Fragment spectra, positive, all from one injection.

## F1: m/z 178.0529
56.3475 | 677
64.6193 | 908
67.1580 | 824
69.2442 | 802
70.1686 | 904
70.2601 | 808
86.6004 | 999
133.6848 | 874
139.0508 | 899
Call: Best ion formula, uncertain: C6H12NO3S+. This scan alone may not settle the call. Some main peaks are unassigned, so the spectrum may be mixed. Retention time: 229 s. CE 35.

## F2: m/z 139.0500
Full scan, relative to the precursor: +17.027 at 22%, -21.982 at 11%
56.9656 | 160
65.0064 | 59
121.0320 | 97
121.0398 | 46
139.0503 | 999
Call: Ion C6H7N2O2+, likely [M+H]+ of C6H6N2O2; structure open. Retention time: 226 s. CE 35.

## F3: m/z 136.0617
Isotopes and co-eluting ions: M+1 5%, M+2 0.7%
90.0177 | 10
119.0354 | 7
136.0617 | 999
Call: The ion is C5H6N5+. Retention time: 226 s. CE 35.

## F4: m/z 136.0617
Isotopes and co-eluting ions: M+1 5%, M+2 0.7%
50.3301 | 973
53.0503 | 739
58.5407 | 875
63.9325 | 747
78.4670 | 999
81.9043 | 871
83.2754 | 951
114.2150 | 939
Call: Best ion formula, uncertain: C5H6N5+. Some main peaks are unassigned, so the spectrum may be mixed. Retention time: 226 s. CE 35.

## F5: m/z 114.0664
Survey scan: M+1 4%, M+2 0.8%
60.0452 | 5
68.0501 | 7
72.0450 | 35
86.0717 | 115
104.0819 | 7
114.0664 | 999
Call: Likely Creatinine, CN1CC(=O)NC1=N (C4H7N3O, [M+H]+). Retention time: 241 s. CE 35.
Chance of each structure: Creatinine, CN1CC(=O)NC1=N as [M+H]+: 71%; Creatine, CN(CC(=O)O)C(=N)N as [M+H-H2O]+: 5%; something else: 24%
Peak assignments: 114.0664 C4H8N3O+ (precursor); 86.0717 C3H8N3+ (CO lost); 72.0450 C3H6NO+ (CH2N2 lost); 60.0452 C2H6NO+ (C2H2N2 lost)

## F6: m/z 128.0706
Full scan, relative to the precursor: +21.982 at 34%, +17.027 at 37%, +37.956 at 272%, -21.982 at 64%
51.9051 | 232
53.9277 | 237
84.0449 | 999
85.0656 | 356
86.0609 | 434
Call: Ion C6H10NO2+, likely [M+H]+ of C6H9NO2; structure open. Retention time: 232 s. CE 35.
Peak assignments: 86.0609 C4H8NO+ (C2H2O lost); 85.0656 C5H9O+ (HNCO lost); 84.0449 C4H6NO+ (C2H4O lost)

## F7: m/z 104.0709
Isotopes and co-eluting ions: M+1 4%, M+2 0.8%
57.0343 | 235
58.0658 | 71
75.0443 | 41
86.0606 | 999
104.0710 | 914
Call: [M+H]+ of C4H9NO2; a weak lead is 3-aminoisobutanoic acid, CC(CN)C(=O)O or something close to it. Retention time: 223 s. CE 35.
Chance of each structure for C4H9NO2 [M+H]+: 3-aminoisobutanoic acid, CC(CN)C(=O)O: 40%; something else: 60%
Peak assignments: 104.0710 C4H10NO2+ (precursor); 86.0606 C4H8NO+ (H2O lost); 75.0443 C3H7O2+ (CH3N lost); 58.0658 C3H8N+ (CH2O2 lost); 57.0343 C3H5O+ (CH5NO lost)

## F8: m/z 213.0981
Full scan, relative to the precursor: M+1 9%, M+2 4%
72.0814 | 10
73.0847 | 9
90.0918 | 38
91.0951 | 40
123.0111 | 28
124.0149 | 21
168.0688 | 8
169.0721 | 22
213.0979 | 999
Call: The ion is C7H18NO4S+. What was isolated is the M+1 isotope of that ion. Retention time: 238 s. CE 35.

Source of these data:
Sample origin: Mus musculus
MS platform: Thermo Q Exactive Orbitrap
Run details: genotype: wild type dam; treatment: 13C-glucose infusion of dam for 3 hours; time: embryonic day 15; material: fetal brain; health: normal pregnancy (euglycemic); chromatography: HILIC; SeQuant ZIC-HILIC (150 x 2.1mm,5um)
Dataset: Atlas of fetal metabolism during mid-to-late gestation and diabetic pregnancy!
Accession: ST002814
